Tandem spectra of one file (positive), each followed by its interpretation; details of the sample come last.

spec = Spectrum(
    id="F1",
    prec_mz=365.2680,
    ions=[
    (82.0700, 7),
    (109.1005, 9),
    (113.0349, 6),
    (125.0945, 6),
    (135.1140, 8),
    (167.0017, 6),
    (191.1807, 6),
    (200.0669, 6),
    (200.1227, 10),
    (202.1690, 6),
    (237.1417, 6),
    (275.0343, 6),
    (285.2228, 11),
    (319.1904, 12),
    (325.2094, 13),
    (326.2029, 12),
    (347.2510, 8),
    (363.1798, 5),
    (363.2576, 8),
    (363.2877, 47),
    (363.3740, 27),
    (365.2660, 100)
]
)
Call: Tentative composition C20H38NaO4+. Another ion of the same compound would help confirm this. RT = 9.5 min

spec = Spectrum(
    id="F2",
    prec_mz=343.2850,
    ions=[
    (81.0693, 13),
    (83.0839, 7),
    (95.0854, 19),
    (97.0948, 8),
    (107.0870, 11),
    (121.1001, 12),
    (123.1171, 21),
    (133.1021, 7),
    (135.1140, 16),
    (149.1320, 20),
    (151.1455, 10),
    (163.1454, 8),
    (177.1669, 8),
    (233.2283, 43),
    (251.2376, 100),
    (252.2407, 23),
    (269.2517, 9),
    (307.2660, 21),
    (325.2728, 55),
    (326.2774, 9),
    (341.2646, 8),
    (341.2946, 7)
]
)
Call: A weak lead: MG 17:1, C20H38O4, [M+H]+. This scan alone may not settle the call. Confidence 0.69. RT = 9.4 min.
Annotated peaks: 81.0693 C6H9+; 95.0854 C7H11+; 121.1001 C9H13+; 123.1171 C9H15+; 149.1320 C11H17+; 251.2376 C17H31O+ (loss of C3H8O3); 325.2728 C20H37O3+ (loss of H2O)

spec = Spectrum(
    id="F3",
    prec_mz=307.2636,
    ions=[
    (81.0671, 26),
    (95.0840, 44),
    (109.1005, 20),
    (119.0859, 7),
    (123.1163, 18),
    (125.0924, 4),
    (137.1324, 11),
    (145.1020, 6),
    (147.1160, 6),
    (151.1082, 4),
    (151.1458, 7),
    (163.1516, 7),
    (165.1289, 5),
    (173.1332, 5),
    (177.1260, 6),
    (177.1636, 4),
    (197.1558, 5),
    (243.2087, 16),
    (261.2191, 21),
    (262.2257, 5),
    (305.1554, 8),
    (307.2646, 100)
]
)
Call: Small ions: 147.1160 C11H15+, 137.1324 C10H17+, 123.1163 C9H15+, 119.0859 C9H11+, 109.1005 C8H13+. RT = 9.5 min

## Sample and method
Organism or sample type: Mus musculus
Instrument: maXis
Preparation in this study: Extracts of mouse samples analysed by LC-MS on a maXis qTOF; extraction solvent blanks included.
Model: MUP-uPA
Genotype: Iga knockout
Data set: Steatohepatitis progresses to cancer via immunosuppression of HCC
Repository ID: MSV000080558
